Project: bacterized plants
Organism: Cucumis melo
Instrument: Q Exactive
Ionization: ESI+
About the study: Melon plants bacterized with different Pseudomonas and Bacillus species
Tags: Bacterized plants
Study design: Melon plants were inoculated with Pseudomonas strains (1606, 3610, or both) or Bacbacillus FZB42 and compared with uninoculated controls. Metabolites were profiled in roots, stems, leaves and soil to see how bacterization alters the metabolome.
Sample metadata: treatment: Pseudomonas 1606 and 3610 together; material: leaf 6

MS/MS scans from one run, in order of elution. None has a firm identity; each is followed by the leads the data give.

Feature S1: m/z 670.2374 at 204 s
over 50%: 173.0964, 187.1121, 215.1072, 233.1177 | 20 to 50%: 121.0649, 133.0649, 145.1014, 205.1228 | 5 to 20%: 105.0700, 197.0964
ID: Ion formula probably C30H40NO16+.
Peak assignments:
- 233.1177 C14H17O3+
- 215.1072 C14H15O2+
- 205.1228 C13H17O2+
- 197.0964 C14H13O+
- 187.1121 C13H15O+
- 173.0964 C12H13O+
- 145.1014 C11H13+
- 133.0649 C9H9O+
- 121.0649 C8H9O+
- 105.0700 C8H9+

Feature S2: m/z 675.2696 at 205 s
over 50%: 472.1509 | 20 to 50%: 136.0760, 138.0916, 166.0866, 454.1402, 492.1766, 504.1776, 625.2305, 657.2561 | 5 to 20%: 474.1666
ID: Likely formula C35H38N4O10 ([M+H]+, ion C35H39N4O10+).
Peak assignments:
- 657.2561 C35H37N4O9+ (H2O lost)
- 625.2305 C34H33N4O8+ (CH6O2 lost)
- 504.1776 C27H26N3O7+ (C8H13NO3 lost)
- 492.1766 C26H26N3O7+ (C9H13NO3 lost)
- 474.1666 C26H24N3O6+
- 472.1509 C26H22N3O6+
- 454.1402 C26H20N3O5+
- 166.0866 C9H12NO2+
- 138.0916 C8H12NO+
- 136.0760 C8H10NO+

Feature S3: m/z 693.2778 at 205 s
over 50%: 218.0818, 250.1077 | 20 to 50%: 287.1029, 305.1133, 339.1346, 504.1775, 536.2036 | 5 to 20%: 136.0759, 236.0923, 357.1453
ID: Ion formula probably C35H41N4O11+. This ion alone may not settle the call.
Peak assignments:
- 536.2036 C28H30N3O8+ (C7H11NO3 lost)
- 504.1775 C27H26N3O7+ (C8H15NO4 lost)
- 357.1453 C19H21N2O5+
- 339.1346 C19H19N2O4+
- 305.1133 C15H17N2O5+
- 287.1029 C15H15N2O4+
- 250.1077 C13H16NO4+
- 236.0923 C12H14NO4+
- 218.0818 C12H12NO3+
- 136.0759 C8H10NO+

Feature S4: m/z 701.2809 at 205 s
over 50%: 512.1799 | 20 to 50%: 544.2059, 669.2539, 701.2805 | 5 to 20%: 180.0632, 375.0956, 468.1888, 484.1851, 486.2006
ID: Tentatively Hv-NCC-1, COC(=O)C1C(=O)c2c([nH]c(Cc3[nH]c(C=O)c(C)c3CCO)c2C)C1c1[nH]c(CC2NC(=O)C(C(O)CO)=C2C)c(C)c1CCC(=O)O (C35H42N4O10, [M+Na]+).
Chance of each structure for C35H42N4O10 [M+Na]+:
- Hv-NCC-1, COC(=O)C1C(=O)c2c([nH]c(Cc3[nH]c(C=O)c(C)c3CCO)c2C)C1c1[nH]c(CC2NC(=O)C(C(O)CO)=C2C)c(C)c1CCC(=O)O, p=52%
- not listed, p=48%
Peak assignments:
- 701.2805 precursor
- 669.2539 C34H38N4NaO9+ (CH4O lost)
- 544.2059 C28H31N3NaO7+ (C7H11NO3 lost)
- 512.1799 C27H27N3NaO6+ (C8H15NO4 lost)
- 486.2006 C26H29N3NaO5+
- 484.1851 C26H27N3NaO5+
- 468.1888 C26H27N3NaO4+
- 375.0956 C19H16N2NaO5+
- 180.0632 C7H11NNaO3+

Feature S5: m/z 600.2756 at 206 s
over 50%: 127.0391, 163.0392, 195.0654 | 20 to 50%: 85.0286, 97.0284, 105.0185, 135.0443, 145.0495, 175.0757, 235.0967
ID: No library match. Tentative formulas, best first: C39H38NO5+ (96% of fragment height). If C39H38NO5+: peaks explained: 235.0967 C13H15O4+, 195.0654 C10H11O4+, 175.0757 C11H11O2+, 163.0392 C9H7O3+, 145.0495 C6H9O4+, 135.0443 C8H7O2+, 127.0391 C6H7O3+, 105.0185 C3H5O4+, 97.0284 C5H5O2+, 85.0286 C4H5O2+.

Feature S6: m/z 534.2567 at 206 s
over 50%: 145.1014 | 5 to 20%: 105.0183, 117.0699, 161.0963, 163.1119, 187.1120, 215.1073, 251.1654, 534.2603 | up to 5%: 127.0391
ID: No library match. Formula: undetermined. Low-mass fragments fit 163.1119 C11H15O+, 145.1014 C11H13+, 117.0699 C9H9+, 105.0183 C3H5O4+.

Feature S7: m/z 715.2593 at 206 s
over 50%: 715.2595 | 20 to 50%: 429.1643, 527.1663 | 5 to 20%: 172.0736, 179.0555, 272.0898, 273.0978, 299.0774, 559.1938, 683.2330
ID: Ion formula probably C35H40N4NaO11+.
Peak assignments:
- 715.2595 precursor
- 683.2330 C34H36N4NaO10+ (CH4O lost)
- 527.1663 C26H27N2O10+ (C9H13N2NaO lost)
- 429.1643 C20H26N2NaO7+
- 272.0898 C13H15NNaO4+
- 179.0555 C6H11O6+
- 172.0736 C9H11NNaO+

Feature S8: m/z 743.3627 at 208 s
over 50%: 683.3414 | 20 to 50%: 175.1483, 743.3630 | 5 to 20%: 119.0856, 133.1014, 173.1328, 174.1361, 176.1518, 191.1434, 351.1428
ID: Tentatively Cucurbitacin B 2-O-beta-D-glucoside, CC(=O)OC(C)(C)C=CC(=O)C(C)(O)C1C(O)CC2(C)C3CC=C4C(CC(OC5OC(CO)C(O)C(O)C5O)C(=O)C4(C)C)C3(C)C(=O)CC12C or a related isomer (C38H56O13, [M+Na]+). A better scan would help confirm this.
Peak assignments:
- 743.3630 precursor
- 683.3414 C36H52NaO11+ (C2H4O2 lost)
- 351.1428 C16H24NaO7+
- 191.1434 C13H19O+
- 175.1483 C13H19+
- 173.1328 C13H17+
- 133.1014 C10H13+
- 119.0856 C9H11+

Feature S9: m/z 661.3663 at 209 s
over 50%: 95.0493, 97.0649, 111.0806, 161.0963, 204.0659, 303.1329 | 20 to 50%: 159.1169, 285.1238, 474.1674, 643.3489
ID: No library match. Formula: undetermined. Low-mass fragments fit 159.1169 C12H15+, 111.0806 C7H11O+, 97.0649 C6H9O+, 95.0493 C6H7O+.

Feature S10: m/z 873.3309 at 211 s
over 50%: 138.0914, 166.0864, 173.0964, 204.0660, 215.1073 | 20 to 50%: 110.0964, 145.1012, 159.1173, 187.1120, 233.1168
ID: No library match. Formula: undetermined. Low-mass fragments fit 159.1173 C12H15+, 145.1012 C11H13+, 138.0914 C8H12NO+, 110.0964 C7H12N+.

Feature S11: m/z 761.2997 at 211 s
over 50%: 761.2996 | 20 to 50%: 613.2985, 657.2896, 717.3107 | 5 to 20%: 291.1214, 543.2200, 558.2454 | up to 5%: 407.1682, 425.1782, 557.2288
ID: Likely formula C36H50O16 ([M+Na]+, ion C36H50NaO16+).
Peak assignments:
- 761.2996 precursor
- 717.3107 C35H50NaO14+ (CO2 lost)
- 613.2985 C32H46NaO10+ (C4H4O6 lost)
- 543.2200 C27H36NaO10+
- 425.1782 C19H30NaO9+
- 407.1682 C19H28NaO8+
- 291.1214 C14H20NaO5+

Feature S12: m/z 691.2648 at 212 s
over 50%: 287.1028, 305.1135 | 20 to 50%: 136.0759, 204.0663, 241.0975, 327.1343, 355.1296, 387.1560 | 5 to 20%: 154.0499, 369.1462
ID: Ion formula probably C35H39N4O11+.
Peak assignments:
- 387.1560 C20H23N2O6+
- 355.1296 C19H19N2O5+
- 327.1343 C18H19N2O4+
- 305.1135 C15H17N2O5+
- 287.1028 C15H15N2O4+
- 241.0975 C14H13N2O2+
- 204.0663 C11H10NO3+
- 154.0499 C7H8NO3+
- 136.0759 C8H10NO+

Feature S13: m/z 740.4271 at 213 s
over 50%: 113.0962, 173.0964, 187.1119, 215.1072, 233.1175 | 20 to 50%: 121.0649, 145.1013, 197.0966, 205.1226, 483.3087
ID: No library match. Formula: undetermined. Low-mass fragments fit 145.1013 C11H13+, 121.0649 C8H9O+, 113.0962 C7H13O+.

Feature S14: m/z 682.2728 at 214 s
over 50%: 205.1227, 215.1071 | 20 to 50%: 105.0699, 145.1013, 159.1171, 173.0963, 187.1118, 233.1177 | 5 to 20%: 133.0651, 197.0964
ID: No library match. Tentative formulas, best first: C32H44NO15+ (100% of fragment height). Low-mass fragments fit 159.1171 C12H15+, 145.1013 C11H13+, 105.0699 C8H9+.

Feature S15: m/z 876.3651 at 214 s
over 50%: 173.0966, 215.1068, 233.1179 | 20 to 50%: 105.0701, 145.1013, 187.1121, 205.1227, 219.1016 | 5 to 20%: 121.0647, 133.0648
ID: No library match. Formula: undetermined. Low-mass fragments fit 145.1013 C11H13+, 121.0647 C8H9O+, 105.0701 C8H9+.

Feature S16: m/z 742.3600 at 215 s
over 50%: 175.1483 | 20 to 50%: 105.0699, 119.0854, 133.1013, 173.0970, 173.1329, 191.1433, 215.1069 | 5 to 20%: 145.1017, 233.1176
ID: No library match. Tentative formulas, best first: C43H52NO10+ (95% of fragment height). The first would be C43H51NO10 as [M+H]+. If C43H52NO10+: fragments: 233.1176 C14H17O3+, 215.1069 C14H15O2+, 191.1433 C13H19O+, 175.1483 C13H19+, 173.1329 C13H17+, 173.0970 C12H13O+, 145.1017 C11H13+, 133.1013 C10H13+, 119.0854 C9H11+, 105.0699 C8H9+.

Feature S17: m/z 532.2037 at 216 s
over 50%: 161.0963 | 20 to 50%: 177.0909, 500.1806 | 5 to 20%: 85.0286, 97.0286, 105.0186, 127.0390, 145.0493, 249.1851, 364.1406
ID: Likely formula C23H30O13 ([M+NH4]+, ion C23H34NO13+). A better scan would help confirm this.
Peak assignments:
- 364.1406 C18H22NO7+ (C5H12O6 lost)
- 249.1851 C16H25O2+
- 177.0909 C11H13O2+
- 161.0963 C11H13O+
- 145.0493 C6H9O4+
- 127.0390 C6H7O3+
- 105.0186 C3H5O4+
- 97.0286 C5H5O2+
- 85.0286 C4H5O2+

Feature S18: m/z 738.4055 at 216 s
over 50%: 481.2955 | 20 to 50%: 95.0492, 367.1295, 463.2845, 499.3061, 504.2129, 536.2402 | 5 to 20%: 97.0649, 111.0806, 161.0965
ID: Likely Cucurbitacin B 2-O-beta-D-glucoside, CC(=O)OC(C)(C)C=CC(=O)C(C)(O)C1C(O)CC2(C)C3CC=C4C(CC(OC5OC(CO)C(O)C(O)C5O)C(=O)C4(C)C)C3(C)C(=O)CC12C or a close isomer (C38H56O13, [M+NH4]+).
Chance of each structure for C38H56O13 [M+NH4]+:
- Cucurbitacin B 2-O-beta-D-glucoside, CC(=O)OC(C)(C)C=CC(=O)C(C)(O)C1C(O)CC2(C)C3CC=C4C(CC(OC5OC(CO)C(O)C(O)C5O)C(=O)C4(C)C)C3(C)C(=O)CC12C, p=70%
- CC(=O)OC(C)(C)C=CC(=O)C(C)(O)C1C(OC2OC(CO)C(O)C(O)C2O)CC2(C)C3CC=C4C(CC(O)C(=O)C4(C)C)C3(C)C(=O)CC12C, p=8%
- not listed, p=22%
Peak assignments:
- 499.3061 C30H43O6+
- 481.2955 C30H41O5+
- 161.0965 C11H13O+
- 111.0806 C7H11O+
- 97.0649 C6H9O+
- 95.0492 C6H7O+

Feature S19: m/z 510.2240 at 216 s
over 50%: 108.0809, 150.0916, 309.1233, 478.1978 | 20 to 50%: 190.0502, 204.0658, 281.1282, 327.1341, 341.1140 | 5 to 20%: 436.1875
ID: Ion formula probably C27H32N3O7+.
Peak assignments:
- 478.1978 C26H28N3O6+ (CH4O lost)
- 436.1875 C24H26N3O5+ (C3H6O2 lost)
- 341.1140 C18H17N2O5+ (C9H15NO2 lost)
- 327.1341 C18H19N2O4+ (C9H13NO3 lost)
- 309.1233 C18H17N2O3+
- 281.1282 C17H17N2O2+
- 204.0658 C11H10NO3+
- 190.0502 C10H8NO3+
- 150.0916 C9H12NO+
- 108.0809 C7H10N+

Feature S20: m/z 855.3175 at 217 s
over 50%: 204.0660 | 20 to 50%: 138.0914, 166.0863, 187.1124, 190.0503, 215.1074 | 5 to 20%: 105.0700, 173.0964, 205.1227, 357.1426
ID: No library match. Formula: undetermined. Low-mass fragments fit 138.0914 C8H12NO+, 105.0700 C8H9+.

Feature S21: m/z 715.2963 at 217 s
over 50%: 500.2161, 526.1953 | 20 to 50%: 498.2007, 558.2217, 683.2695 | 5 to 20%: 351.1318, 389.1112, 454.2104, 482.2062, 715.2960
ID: Likely formula C36H44N4O10 ([M+Na]+, ion C36H44N4NaO10+). Likely class: Tetrapyrroles and derivatives.
Peak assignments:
- 715.2960 precursor
- 683.2695 C35H40N4NaO9+ (CH4O lost)
- 558.2217 C29H33N3NaO7+ (C7H11NO3 lost)
- 526.1953 C28H29N3NaO6+ (C8H15NO4 lost)
- 500.2161 C27H31N3NaO5+
- 498.2007 C27H29N3NaO5+
- 482.2062 C27H29N3NaO4+
- 454.2104 C26H29N3NaO3+
- 389.1112 C20H18N2NaO5+
- 351.1318 C18H20N2NaO4+

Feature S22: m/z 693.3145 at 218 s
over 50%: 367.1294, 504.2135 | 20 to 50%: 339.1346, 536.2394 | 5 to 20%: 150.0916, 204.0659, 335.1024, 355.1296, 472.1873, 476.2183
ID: Ion formula probably C36H45N4O10+.
Chance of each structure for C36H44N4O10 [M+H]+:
- COC(=O)CCc1c(C2c3[nH]c(Cc4[nH]c(C=O)c(C)c4CCO)c(C)c3C(=O)C2C(=O)OC)[nH]c(CC2NC(=O)C(C(O)CO)=C2C)c1C (in silico), p=7%
- COC(=O)C1C(=O)c2c([nH]c(Cc3[nH]c(C=O)c(C)c3CCCO)c2C)C1c1[nH]c(CC2NC(=O)C(C(O)CO)=C2C)c(C)c1CCC(=O)O (in silico), p=3%
- not listed, p=90%
Peak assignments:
- 536.2394 C29H34N3O7+ (C7H11NO3 lost)
- 504.2135 C28H30N3O6+ (C8H15NO4 lost)
- 476.2183 C27H30N3O5+
- 472.1873 C27H26N3O5+
- 367.1294 C20H19N2O5+
- 355.1296 C19H19N2O5+
- 339.1346 C19H19N2O4+
- 335.1024 C19H15N2O4+
- 204.0659 C11H10NO3+
- 150.0916 C9H12NO+

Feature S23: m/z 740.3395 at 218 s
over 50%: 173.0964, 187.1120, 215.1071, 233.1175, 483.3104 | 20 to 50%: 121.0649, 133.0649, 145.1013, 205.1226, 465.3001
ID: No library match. Tentative formulas, best first: C38H50N3O12+ (100% of fragment height). Low-mass fragments fit 145.1013 C11H13+, 121.0649 C8H9O+.

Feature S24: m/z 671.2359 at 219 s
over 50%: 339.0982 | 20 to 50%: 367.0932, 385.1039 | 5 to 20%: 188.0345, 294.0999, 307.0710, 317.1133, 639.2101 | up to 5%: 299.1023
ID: Ion formula probably C35H35N4O10+.
Peak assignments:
- 639.2101 C34H31N4O9+ (CH4O lost)
- 385.1039 C19H17N2O7+
- 367.0932 C19H15N2O6+
- 339.0982 C18H15N2O5+
- 317.1133 C16H17N2O5+
- 307.0710 C17H11N2O4+
- 299.1023 C16H15N2O4+
- 188.0345 C10H6NO3+

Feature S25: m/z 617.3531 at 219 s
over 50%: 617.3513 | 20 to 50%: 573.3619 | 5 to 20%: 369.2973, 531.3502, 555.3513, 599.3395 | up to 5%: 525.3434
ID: Likely formula C29H54O12 ([M+Na]+, ion C29H54NaO12+).
Peak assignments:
- 617.3513 precursor
- 599.3395 C29H52NaO11+ (H2O lost)
- 573.3619 C28H54NaO10+ (CO2 lost)
- 555.3513 C28H52NaO9+ (CH2O3 lost)
- 531.3502 C26H52NaO9+ (C3H2O3 lost)
- 525.3434 C29H49O8+ (H5NaO4 lost)
- 369.2973 C20H42NaO4+

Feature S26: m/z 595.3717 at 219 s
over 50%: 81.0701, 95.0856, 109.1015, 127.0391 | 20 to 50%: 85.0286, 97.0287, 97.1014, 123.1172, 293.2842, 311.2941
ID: Ion formula probably C29H55O12+.
Peak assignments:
- 311.2941 C20H39O2+
- 293.2842 C20H37O+
- 127.0391 C6H7O3+
- 123.1172 C9H15+
- 109.1015 C8H13+
- 97.1014 C7H13+
- 97.0287 C5H5O2+
- 95.0856 C7H11+
- 85.0286 C4H5O2+
- 81.0701 C6H9+

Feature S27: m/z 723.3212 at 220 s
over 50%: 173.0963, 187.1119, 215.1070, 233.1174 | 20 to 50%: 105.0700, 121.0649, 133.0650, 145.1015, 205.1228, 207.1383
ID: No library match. Tentative formulas, best first: C29H56O18P+ (100% of fragment height); C34H52NaO15+ (100% of fragment height); C36H51O15+ (100% of fragment height). Low-mass fragments fit 145.1015 C11H13+, 121.0649 C8H9O+, 105.0700 C8H9+.

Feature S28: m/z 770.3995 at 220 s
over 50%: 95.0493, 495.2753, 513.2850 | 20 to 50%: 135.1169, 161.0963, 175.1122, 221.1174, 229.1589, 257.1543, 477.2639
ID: Likely formula C38H56O15 ([M+NH4]+, ion C38H60NO15+).
Peak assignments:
- 513.2850 C30H41O7+
- 257.1543 C17H21O2+
- 229.1589 C16H21O+
- 221.1174 C13H17O3+
- 175.1122 C12H15O+
- 161.0963 C11H13O+
- 135.1169 C10H15+
- 95.0493 C6H7O+

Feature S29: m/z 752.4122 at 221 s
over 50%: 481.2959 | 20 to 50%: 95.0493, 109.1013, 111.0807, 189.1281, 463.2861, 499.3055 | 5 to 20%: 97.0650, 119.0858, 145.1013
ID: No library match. Tentative formulas, best first: C41H58N3O10+ (93% of fragment height). Low-mass fragments fit 145.1013 C11H13+, 119.0858 C9H11+, 111.0807 C7H11O+, 109.1013 C8H13+, 97.0650 C6H9O+, 95.0493 C6H7O+.

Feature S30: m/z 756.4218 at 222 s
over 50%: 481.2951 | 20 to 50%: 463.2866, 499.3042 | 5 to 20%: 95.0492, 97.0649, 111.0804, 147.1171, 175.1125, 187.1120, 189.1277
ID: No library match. Formula: undetermined. Low-mass fragments fit 147.1171 C11H15+, 111.0804 C7H11O+, 97.0649 C6H9O+, 95.0492 C6H7O+.
